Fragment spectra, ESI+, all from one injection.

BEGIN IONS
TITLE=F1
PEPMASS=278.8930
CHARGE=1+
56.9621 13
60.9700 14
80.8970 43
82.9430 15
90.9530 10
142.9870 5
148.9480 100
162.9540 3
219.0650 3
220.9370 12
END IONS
Likely inorganic or metal-containing ion. Confidence 0.65. RT 7.9 min.

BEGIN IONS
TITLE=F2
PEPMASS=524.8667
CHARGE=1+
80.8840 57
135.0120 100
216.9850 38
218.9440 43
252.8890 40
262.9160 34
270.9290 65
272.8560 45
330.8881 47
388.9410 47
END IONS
Likely inorganic or metal-containing ion. Confidence 0.65. RT 7.9 min.

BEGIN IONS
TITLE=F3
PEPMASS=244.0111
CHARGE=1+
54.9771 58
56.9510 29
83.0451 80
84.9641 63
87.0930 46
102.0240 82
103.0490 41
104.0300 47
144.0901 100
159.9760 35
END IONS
Formula: undetermined. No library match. RT 7.9 min.

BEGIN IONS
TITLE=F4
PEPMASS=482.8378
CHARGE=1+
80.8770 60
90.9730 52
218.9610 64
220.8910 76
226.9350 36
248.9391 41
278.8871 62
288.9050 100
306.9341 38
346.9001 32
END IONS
Likely inorganic or metal-containing ion. Confidence 0.65. RT 7.9 min.

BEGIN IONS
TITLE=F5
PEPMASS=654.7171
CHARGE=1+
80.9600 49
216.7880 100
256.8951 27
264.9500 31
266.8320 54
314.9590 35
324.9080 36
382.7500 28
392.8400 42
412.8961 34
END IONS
Likely inorganic or metal-containing ion. Confidence 0.65. RT 7.9 min.

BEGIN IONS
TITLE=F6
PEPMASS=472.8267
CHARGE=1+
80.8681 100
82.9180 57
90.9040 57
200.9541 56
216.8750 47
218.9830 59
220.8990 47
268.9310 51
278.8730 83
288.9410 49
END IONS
Likely inorganic or metal-containing ion. Confidence 0.65. RT 7.9 min.

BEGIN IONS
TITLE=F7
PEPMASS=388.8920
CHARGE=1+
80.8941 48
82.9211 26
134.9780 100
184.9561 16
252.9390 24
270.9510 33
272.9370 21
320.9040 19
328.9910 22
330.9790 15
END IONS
Likely inorganic or metal-containing ion. Confidence 0.65. RT 7.9 min.

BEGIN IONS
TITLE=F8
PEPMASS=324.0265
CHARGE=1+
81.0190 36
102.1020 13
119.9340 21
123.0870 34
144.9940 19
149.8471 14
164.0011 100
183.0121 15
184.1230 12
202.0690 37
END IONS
Formula: undetermined. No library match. RT 7.9 min.

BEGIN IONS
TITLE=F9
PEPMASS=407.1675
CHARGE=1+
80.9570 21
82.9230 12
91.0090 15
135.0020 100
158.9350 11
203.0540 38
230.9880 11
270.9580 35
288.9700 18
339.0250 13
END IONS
Tentative composition C19H28NaO8+. Much of the strong signal is not assigned to this ion. RT 8.0 min.

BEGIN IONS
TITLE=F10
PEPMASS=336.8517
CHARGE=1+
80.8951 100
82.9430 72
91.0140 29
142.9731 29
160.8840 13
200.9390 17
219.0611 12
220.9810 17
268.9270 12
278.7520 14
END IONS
Likely inorganic or metal-containing ion. Confidence 0.65. RT 8.1 min.

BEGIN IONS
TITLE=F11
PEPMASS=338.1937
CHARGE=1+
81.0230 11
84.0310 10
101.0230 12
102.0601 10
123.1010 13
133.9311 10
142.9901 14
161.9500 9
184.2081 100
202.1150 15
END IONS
The ion is C16H29NNaO5+. Another ion of the same compound would help confirm this. Much of the strong signal is not assigned to this ion. RT 8.1 min.

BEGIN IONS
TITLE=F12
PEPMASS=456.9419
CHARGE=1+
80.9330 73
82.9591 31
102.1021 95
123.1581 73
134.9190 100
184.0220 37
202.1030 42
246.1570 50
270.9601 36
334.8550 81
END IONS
Likely inorganic or metal-containing ion. Confidence 0.65. RT 8.1 min.

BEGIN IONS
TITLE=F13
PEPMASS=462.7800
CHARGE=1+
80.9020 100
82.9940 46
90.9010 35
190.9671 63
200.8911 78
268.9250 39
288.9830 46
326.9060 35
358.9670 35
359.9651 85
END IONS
Likely inorganic or metal-containing ion. Confidence 0.65. RT 8.1 min.

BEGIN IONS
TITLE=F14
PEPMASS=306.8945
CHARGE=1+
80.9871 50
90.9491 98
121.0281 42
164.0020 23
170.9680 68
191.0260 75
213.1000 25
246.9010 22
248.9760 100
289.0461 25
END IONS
Formula: undetermined. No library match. RT 8.1 min.

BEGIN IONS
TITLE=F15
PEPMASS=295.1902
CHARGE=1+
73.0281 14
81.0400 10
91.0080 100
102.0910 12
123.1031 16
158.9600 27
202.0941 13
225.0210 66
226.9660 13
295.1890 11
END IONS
Formula: undetermined. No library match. RT 8.1 min.

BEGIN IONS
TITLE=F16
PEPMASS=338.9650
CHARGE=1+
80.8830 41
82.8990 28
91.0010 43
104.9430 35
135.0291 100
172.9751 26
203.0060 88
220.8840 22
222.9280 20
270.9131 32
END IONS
Likely inorganic or metal-containing ion. Confidence 0.65. RT 8.2 min.

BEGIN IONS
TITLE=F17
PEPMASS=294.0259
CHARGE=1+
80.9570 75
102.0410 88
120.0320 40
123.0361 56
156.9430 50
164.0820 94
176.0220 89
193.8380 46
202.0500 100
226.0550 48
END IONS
Formula: undetermined. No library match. RT 8.2 min.

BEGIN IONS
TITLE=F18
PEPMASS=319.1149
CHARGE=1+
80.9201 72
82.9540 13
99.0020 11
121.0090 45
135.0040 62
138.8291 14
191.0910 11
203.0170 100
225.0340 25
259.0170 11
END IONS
Tentative composition C15H20NaO6+. Much of the strong signal is not assigned to this ion. RT 8.2 min.

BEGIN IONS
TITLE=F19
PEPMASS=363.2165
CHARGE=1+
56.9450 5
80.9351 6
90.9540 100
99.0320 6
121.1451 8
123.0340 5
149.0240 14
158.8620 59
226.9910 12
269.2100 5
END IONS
Tentative composition C21H31O5+. Much of the strong signal is not assigned to this ion. RT 8.2 min.

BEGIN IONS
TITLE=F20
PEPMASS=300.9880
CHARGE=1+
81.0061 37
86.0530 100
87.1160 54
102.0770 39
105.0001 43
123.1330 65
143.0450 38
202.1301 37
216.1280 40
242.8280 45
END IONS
Formula: undetermined. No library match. RT 8.2 min.

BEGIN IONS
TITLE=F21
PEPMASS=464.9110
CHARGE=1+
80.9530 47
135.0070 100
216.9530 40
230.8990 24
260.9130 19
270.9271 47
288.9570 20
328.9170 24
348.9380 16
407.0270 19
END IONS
Likely inorganic or metal-containing ion. Confidence 0.65. RT 8.3 min.

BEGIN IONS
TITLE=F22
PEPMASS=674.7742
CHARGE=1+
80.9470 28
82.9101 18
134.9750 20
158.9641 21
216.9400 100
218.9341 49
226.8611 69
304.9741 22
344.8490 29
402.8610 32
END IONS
Likely inorganic or metal-containing ion. Confidence 0.65. RT 8.3 min.

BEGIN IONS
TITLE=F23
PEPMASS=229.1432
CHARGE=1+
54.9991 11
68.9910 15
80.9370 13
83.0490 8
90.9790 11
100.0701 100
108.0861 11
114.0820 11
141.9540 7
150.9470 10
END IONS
Formula: undetermined. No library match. RT 8.3 min.

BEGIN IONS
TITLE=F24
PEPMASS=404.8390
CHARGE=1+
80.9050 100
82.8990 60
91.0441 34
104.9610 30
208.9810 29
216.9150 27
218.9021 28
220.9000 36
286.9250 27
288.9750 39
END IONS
Likely inorganic or metal-containing ion. Confidence 0.65. RT 8.3 min.

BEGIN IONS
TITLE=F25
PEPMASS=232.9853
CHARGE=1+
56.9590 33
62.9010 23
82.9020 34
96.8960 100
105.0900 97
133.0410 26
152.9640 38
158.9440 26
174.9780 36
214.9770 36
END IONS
Formula: undetermined. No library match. RT 8.3 min.

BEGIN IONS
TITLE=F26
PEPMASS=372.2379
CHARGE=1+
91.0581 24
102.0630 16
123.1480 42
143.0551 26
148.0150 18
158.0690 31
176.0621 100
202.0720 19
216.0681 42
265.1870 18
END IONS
Tentative composition C19H34NO6+. RT 8.3 min.

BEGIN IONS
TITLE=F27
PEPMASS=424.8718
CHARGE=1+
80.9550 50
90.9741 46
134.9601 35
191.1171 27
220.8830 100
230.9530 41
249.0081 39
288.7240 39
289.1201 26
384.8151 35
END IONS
Likely inorganic or metal-containing ion. Confidence 0.65. RT 8.3 min.

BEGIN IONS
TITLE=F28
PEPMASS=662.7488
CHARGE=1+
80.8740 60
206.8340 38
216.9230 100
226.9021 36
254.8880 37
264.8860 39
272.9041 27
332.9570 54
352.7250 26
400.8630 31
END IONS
Likely inorganic or metal-containing ion. Confidence 0.65. RT 8.3 min.

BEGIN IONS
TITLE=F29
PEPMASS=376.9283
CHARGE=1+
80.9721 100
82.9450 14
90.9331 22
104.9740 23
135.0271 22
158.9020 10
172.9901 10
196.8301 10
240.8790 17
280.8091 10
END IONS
Likely inorganic or metal-containing ion. Confidence 0.65. RT 8.3 min.

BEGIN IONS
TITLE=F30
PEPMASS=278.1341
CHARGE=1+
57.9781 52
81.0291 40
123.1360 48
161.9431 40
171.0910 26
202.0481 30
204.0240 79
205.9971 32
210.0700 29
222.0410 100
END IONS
Losses from the precursor: C5H8 to 210.0700. Formula: undetermined. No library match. RT 8.3 min.

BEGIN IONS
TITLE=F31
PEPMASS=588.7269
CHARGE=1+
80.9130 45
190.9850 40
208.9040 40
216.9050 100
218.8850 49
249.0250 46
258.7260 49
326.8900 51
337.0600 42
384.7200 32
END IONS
Likely inorganic or metal-containing ion. Confidence 0.65. RT 8.3 min.

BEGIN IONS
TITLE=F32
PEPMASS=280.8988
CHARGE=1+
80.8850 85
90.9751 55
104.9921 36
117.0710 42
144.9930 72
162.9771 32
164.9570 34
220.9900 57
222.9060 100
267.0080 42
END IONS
Formula: undetermined. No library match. RT 8.4 min.

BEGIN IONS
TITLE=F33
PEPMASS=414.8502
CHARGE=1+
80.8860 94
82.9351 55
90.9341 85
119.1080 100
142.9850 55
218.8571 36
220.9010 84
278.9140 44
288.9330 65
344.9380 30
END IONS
Likely inorganic or metal-containing ion. Confidence 0.65. RT 8.4 min.

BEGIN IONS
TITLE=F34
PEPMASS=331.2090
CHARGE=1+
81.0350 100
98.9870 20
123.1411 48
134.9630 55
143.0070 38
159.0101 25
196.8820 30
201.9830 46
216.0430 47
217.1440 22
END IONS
Formula: undetermined. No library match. RT 8.4 min.

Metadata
Species: Homo sapiens
Acquired on: Orbitrap Eclipse
Study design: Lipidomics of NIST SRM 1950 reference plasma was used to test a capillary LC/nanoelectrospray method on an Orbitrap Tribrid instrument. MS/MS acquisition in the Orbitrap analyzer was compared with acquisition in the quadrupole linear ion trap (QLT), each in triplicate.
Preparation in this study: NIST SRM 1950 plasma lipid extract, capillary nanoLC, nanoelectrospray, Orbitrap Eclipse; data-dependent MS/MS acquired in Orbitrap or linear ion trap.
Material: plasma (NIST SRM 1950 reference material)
Method: MS/MS in quadrupole linear ion trap
Study: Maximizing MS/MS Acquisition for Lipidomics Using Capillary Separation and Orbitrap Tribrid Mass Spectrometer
Keywords: lipidomics, nanoLC, tribrid instrument
Accession: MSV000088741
